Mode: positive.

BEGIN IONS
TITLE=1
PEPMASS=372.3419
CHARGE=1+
372.3474 216 C22H46NO3+ precursor
285.2662 41
284.2655 152
283.2631 999 C18H35O2+
END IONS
Tentative composition C22H46NO3+. Elutes at 166 s.

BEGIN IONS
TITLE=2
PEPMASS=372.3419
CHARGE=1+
284.2633 214
283.2608 587 C18H35O2+
149.1312 73 C11H17+
137.1342 33
123.1137 30
102.0932 25
97.0999 86 C7H13+
96.0910 23
95.0859 151 C7H11+
85.1016 172 C6H13+
83.0840 87 C6H11+
81.0711 115 C6H9+
73.0288 57 C3H5O2+
72.0870 51
71.0851 190 C5H11+
69.0685 104 C5H9+
67.0548 53 C5H7+
58.0711 93
57.0704 999 C4H9+
55.0541 150 C4H7+
END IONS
[M]+ of C22H46NO3; a weak lead is 2-hexadecanoyloxyethyl-(2-hydroxyethyl)-dimethylazanium, CCCCCCCCCCCCCCCC(=O)OCC[N+](C)(C)CCO or something close to it. A better scan would help confirm this. Elutes at 167 s.
Candidates for C22H46NO3 [M]+, with the chance of each: 2-hexadecanoyloxyethyl-(2-hydroxyethyl)-dimethylazanium, CCCCCCCCCCCCCCCC(=O)OCC[N+](C)(C)CCO 0.57; other 0.43

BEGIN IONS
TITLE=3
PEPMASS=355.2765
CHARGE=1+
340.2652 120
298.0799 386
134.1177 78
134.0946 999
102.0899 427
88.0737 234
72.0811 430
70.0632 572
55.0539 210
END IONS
Likely siloxane background ion. A better scan would help confirm this. Elutes at 167 s.

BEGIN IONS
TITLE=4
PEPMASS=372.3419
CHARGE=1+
372.3463 999 C22H46NO3+ precursor
370.7234 8
340.2714 11
283.2613 138 C18H35O2+
97.0630 20 C6H9O+
END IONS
[M]+ of C22H46NO3; a weak lead is 2-hexadecanoyloxyethyl-(2-hydroxyethyl)-dimethylazanium, CCCCCCCCCCCCCCCC(=O)OCC[N+](C)(C)CCO or something close to it. A better scan would help confirm this. Elutes at 168 s.
Candidates for C22H46NO3 [M]+, with the chance of each: 2-hexadecanoyloxyethyl-(2-hydroxyethyl)-dimethylazanium, CCCCCCCCCCCCCCCC(=O)OCC[N+](C)(C)CCO 0.55; other 0.45

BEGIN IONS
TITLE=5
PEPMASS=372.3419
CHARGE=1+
372.3452 289 C22H46NO3+ precursor
331.2370 34
285.2588 28
284.2654 383
283.2625 999 C18H35O2+
122.0788 22
95.0503 29
90.0931 30
71.0863 28
END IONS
[M]+ of C22H46NO3; probably 2-hexadecanoyloxyethyl-(2-hydroxyethyl)-dimethylazanium, CCCCCCCCCCCCCCCC(=O)OCC[N+](C)(C)CCO or a near isomer. Elutes at 168 s.
Candidates for C22H46NO3 [M]+, with the chance of each: 2-hexadecanoyloxyethyl-(2-hydroxyethyl)-dimethylazanium, CCCCCCCCCCCCCCCC(=O)OCC[N+](C)(C)CCO 0.81; other 0.19

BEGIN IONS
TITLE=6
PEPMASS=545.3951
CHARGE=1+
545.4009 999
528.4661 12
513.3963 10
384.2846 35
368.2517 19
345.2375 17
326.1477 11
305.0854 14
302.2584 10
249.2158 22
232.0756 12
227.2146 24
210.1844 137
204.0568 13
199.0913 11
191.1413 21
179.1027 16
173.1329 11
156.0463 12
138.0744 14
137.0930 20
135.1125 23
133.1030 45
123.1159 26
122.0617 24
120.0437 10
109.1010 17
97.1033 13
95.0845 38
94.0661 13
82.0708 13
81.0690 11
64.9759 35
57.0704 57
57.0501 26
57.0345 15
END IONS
Formula candidates: C29H57N2O5S+ (score 0.23, explains 85%). Small ions: 109.1010 C8H13+, 94.0661 C6H8N+, 57.0704 C4H9+, 57.0345 C3H5O+. Elutes at 169 s.

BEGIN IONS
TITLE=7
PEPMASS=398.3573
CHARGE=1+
398.3626 999 C24H48NO3+ precursor
395.8145 6
310.2784 34
309.8019 6
309.2774 178 C20H37O2+
175.0864 7
149.1293 9
129.9860 12
95.0819 19
69.0717 11
55.0521 14
END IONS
Tentative composition C24H48NO3+. A better scan would help confirm this. Elutes at 173 s.
Candidates for C24H48NO3 [M]+, with the chance of each: CCCCCCCCC=CCCCCCCCC(=O)OCC[N+](C)(C)CCO 0.27; other 0.73

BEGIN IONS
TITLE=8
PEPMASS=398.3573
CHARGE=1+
398.3621 999 C24H48NO3+ precursor
310.2782 10
309.2762 120 C20H37O2+
197.1321 9
143.1008 11
90.0894 23 C4H12NO+
73.0261 10
END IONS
Composition C24H48NO3+; not identified further. A better scan would help confirm this. Elutes at 175 s.
Candidates for C24H48NO3 [M]+, with the chance of each: CCCCCCCCC=CCCCCCCCC(=O)OCC[N+](C)(C)CCO 0.41; other 0.59

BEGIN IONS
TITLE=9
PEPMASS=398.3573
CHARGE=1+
382.2163 47
357.1165 44
341.3130 38
340.3460 70
310.2985 83
310.2787 194
309.2764 387 C20H37O2+
265.2443 72
240.2647 133
236.9810 69
214.1566 127
190.1087 42
135.0563 131
124.1079 203
121.0993 59 C9H13+
109.0990 58
107.0860 135 C8H11+
99.0414 147
99.0095 34
98.1080 63
97.1008 302 C7H13+
96.0882 233
95.0836 505 C7H11+
93.0674 236
91.0541 63 C7H7+
84.0911 159
83.0863 245 C6H11+
81.0704 525 C6H9+
73.0266 264 C3H5O2+
71.0840 143 C5H11+
70.0723 130
69.0717 999
57.0698 495 C4H9+
57.0309 141
56.0615 60
55.0546 872 C4H7+
END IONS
Composition C24H48NO3+; not identified further. Likely class: Fatty Acyls. A better scan would help confirm this. Elutes at 176 s.
Candidates for C24H48NO3 [M]+, with the chance of each: CCCCCCCCC=CCCCCCCCC(=O)OCC[N+](C)(C)CCO 0.41; other 0.59

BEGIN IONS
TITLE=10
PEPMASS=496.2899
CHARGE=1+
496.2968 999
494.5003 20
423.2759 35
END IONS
C28H44NNaO3P+; most likely C28H44NO3P as [M+Na]+. No structure assigned. This ion alone may not settle the call. Elutes at 178 s.

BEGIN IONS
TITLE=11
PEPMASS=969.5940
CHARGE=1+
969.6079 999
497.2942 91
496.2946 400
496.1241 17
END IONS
Tentative composition C56H88N2NaO6P2+. This ion alone may not settle the call. Elutes at 178 s.

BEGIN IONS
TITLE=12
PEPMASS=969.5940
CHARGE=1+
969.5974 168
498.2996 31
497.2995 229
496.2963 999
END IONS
Tentative composition C56H88N2NaO6P2+. This ion alone may not settle the call. Elutes at 178 s.

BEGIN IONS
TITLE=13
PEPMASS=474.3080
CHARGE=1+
474.3121 999 C28H45NO3P+ precursor
420.2525 35
419.2499 78
418.2507 491 C24H37NO3P+
363.1940 53
362.1888 159 C20H29NO3P+
309.2976 13
251.0749 12
END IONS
Tentative composition C28H45NO3P+. Elutes at 178 s.
Candidates for C28H44NO3P [M+H]+, with the chance of each: CC(C)(C)c1ccc(OP(N)(=O)Oc2ccc(C(C)(C)C)cc2C(C)(C)C)c(C(C)(C)C)c1 (in silico) 0.13; other 0.87

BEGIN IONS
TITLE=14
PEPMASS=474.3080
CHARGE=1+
474.3095 211 C28H45NO3P+ precursor
420.2506 31
419.2513 391
418.3157 38
418.2490 940 C24H37NO3P+
364.1895 88
363.1931 171
362.3041 32
362.1877 999 C20H29NO3P+
306.1253 122 C16H21NO3P+
250.0723 61
174.0315 25
156.0231 55
57.0731 50
END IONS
Tentative composition C28H45NO3P+. Elutes at 178 s.
Candidates for C28H44NO3P [M+H]+, with the chance of each: CC(C)(C)c1ccc(OP(N)(=O)Oc2ccc(C(C)(C)C)cc2C(C)(C)C)c(C(C)(C)C)c1 (in silico) 0.13; other 0.87

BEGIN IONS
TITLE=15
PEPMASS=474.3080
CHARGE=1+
363.1884 172
362.1880 236 C20H29NO3P+
308.1433 36
307.1279 141
306.3410 22
306.1273 659 C16H21NO3P+
252.0577 46
251.0650 101
250.0634 999
174.0393 32
156.0187 46
147.1177 58 C11H15+
138.0070 45
58.0758 27
57.0704 639 C4H9+
END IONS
C28H45NO3P+; most likely C28H44NO3P as [M+H]+. No structure assigned. Likely class: Benzene and substituted derivatives. Elutes at 178 s.
Candidates for C28H44NO3P [M+H]+, with the chance of each: CC(C)(C)c1ccc(OP(N)(=O)Oc2ccc(C(C)(C)C)cc2C(C)(C)C)c(C(C)(C)C)c1 (in silico) 0.18; other 0.82

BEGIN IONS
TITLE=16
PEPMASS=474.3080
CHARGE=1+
474.3137 999 C28H45NO3P+ precursor
420.2658 98 C24H39NO3P+
419.2523 206
418.2534 277 C24H37NO3P+
363.1887 48
362.1864 544 C20H29NO3P+
306.1314 45
251.0462 14
158.0417 215
END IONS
Tentative composition C28H45NO3P+. Elutes at 180 s.
Candidates for C28H44NO3P [M+H]+, with the chance of each: CC(C)(C)c1ccc(OP(N)(=O)Oc2ccc(C(C)(C)C)cc2C(C)(C)C)c(C(C)(C)C)c1 (in silico) 0.13; other 0.87

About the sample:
Species: Antarctic bacteria
Mass spectrometer: Agilent QTOF
Study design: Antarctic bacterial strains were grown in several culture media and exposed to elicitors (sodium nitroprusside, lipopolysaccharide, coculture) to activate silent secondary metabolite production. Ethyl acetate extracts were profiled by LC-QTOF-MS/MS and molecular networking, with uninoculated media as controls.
Medium: IMA
Treatment: untreated control
Data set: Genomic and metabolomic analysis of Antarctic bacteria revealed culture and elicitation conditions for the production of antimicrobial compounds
